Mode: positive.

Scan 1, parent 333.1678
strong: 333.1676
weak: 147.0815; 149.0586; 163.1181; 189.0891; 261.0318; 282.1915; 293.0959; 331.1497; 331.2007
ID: Best ion formula, uncertain: C17H26NaO5+. A better scan would help confirm this. tR 5.7 min.

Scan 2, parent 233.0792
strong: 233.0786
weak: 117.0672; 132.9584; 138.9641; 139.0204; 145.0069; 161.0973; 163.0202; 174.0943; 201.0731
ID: Composition C11H14NaO4+; not identified further. Another ion of the same compound would help confirm this. tR 4.4 min.

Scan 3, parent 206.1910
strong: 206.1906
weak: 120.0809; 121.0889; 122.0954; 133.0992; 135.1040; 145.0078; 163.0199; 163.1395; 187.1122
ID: Best ion formula, uncertain: C14H24N+. tR 5.3 min.

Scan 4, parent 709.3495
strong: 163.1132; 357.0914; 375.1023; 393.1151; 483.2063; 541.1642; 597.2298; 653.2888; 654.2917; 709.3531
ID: Mass differences fit C4H8 to 653.2888. Low-mass fragments fit 163.1132 C11H15O+. tR 5.7 min.

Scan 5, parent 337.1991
strong: 337.1992 [precursor]
weak: 113.0711 [C5H9N2O+]; 138.0664 [C6H8N3O+]; 181.1086 [C8H13N4O+]; 205.1188 [C9H13N6+]; 249.1478; 252.1481; 266.1560; 293.1733 [C13H21N6O2+ (C2H4O lost)]; 294.1727
ID: [M+H]+ of C15H24N6O3, probably C1CN(c2nc(N3CCOCC3)nc(N3CCOCC3)n2)CCO1. Likely class: Triazines. (p = 0.72). tR 4.4 min.
Ranked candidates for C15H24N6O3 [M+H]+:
- C1CN(c2nc(N3CCOCC3)nc(N3CCOCC3)n2)CCO1 0.72
- 4-(3,5-dimorpholin-4-yl-1,2,4-triazin-6-yl)morpholine, C1CN(c2nnc(N3CCOCC3)c(N3CCOCC3)n2)CCO1 0.04
- not listed 0.24

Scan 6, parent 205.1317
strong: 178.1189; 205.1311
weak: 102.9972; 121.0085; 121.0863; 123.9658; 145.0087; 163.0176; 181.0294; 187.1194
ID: Best ion formula, uncertain: C10H18N2NaO+. A better scan would help confirm this. tR 4.1 min.

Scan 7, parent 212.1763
strong: 132.9594; 152.1439 [C10H18N+ (CH4N2O lost)]; 170.1548 [C10H20NO+ (CH2N2 lost)]; 212.1759 [precursor]
weak: 109.1008 [C8H13+]; 114.9451; 153.1463; 171.1571; 191.9724; 210.1824
ID: Best ion formula, uncertain: C11H22N3O+. This spectrum alone may not be enough to confirm it. (p = 0.54). tR 4.3 min.

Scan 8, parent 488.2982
strong: 488.2989 [precursor]
weak: 126.0872; 227.1458; 412.2808; 413.2715 [C26H37O4+ (H6NNaO2 lost)]; 414.2779; 470.2904 [C26H41NNaO5+ (H2O lost)]; 471.2929; 476.2768; 485.7999
ID: [M+Na]+ of C26H43NO6; a weak lead is glycocholic acid, CC(CCC(=O)NCC(=O)O)C1CCC2C3C(O)CC4CC(O)CCC4(C)C3CC(O)C12C or something close to it. Likely class: Steroids and steroid derivatives. (p = 0.58). tR 5.6 min.

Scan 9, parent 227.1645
strong: 209.1549 [C13H21O2+ (H2O lost)]
weak: 151.0387; 153.0921 [C9H13O2+ (C4H10O lost)]; 167.1124; 185.1035; 207.1020; 207.1708; 210.1562; 225.1513; 227.1657 [precursor]
ID: Best ion formula, uncertain: C13H23O3+. A better scan would help confirm this. (p = 0.88). tR 5.2 min.

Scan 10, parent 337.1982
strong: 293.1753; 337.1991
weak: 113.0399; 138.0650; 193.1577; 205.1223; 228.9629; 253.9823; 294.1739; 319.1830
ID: Composition C15H25N6O3+; not identified further. tR 4.0 min.

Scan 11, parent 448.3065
strong: 337.2523 [C24H33O+]; 412.2844 [C26H38NO3+ (2 H2O lost)]; 413.2860; 430.2945 [C26H40NO4+ (H2O lost)]; 448.3038 [precursor]
weak: 209.1334 [C16H17+]; 227.1423 [C16H19O+]; 319.2447 [C24H31+]; 338.2567; 414.2920
ID: Tentatively glycocholic acid, CC(CCC(=O)NCC(=O)O)C1CCC2C3C(O)CC4CC(O)CCC4(C)C3CC(O)C12C (C26H43NO6, [M+H-H2O]+). (p = 0.60). tR 5.6 min.
Ranked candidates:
- glycocholic acid, CC(CCC(=O)NCC(=O)O)C1CCC2C3C(O)CC4CC(O)CCC4(C)C3CC(O)C12C as [M+H-H2O]+ 0.60
- 7-oxo-glycolithocholate, CC(CCC(=O)NCC(=O)O)C1CCC2C3C(=O)CC4CC(O)CCC4(C)C3CCC12C as [M+H]+ 0.07
- not listed 0.33

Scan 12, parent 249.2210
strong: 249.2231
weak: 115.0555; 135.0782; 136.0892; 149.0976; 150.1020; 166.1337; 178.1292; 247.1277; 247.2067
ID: Best ion formula, uncertain: C17H29O+. tR 5.9 min.

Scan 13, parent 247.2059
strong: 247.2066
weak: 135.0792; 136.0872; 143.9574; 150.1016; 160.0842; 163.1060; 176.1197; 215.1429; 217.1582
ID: Best ion formula, uncertain: C17H27O+. tR 5.6 min.

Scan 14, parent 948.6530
strong: 412.2849 [C26H38NO3+]; 430.2939; 466.3156; 488.2991; 931.6240 [C52H87N2O12+ (NH3 lost)]
weak: 413.2881; 431.2978; 448.3075 [C26H42NO5+]; 489.3015; 932.6264 [C51H86N3O12+ (CH4 lost)]
ID: [2M+NH4]+ of C26H43NO6; a weak lead is glycocholic acid, CC(CCC(=O)NCC(=O)O)C1CCC2C3C(O)CC4CC(O)CCC4(C)C3CC(O)C12C or something close to it. Another ion of the same compound would help confirm this. (p = 0.54). tR 5.6 min.

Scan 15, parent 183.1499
strong: 156.1383 [C9H18NO+ (HCN lost)]; 183.1490 [precursor]
weak: 102.0911 [C5H12NO+ (C5H7N lost)]; 115.9616; 116.9711; 121.0074; 134.9609; 145.0105; 157.1400; 163.0180
ID: Likely formula C10H18N2O ([M+H]+, ion C10H19N2O+). A better scan would help confirm this. (p = 0.92). tR 4.2 min.

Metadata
Organism or sample type: Tunicata
MS platform: Bruker Maxis qTOF
Preparation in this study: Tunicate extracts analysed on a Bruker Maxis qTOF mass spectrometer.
Study design: Extracts of South African tunicates were profiled by LC-MS/MS for molecular networking. The runs are individual collected specimens with no designed comparison.
Material: tunicate extract
Setting: South Africa marine collection
Method: Bruker Maxis qTOF
Study: South African Tunicate Collection
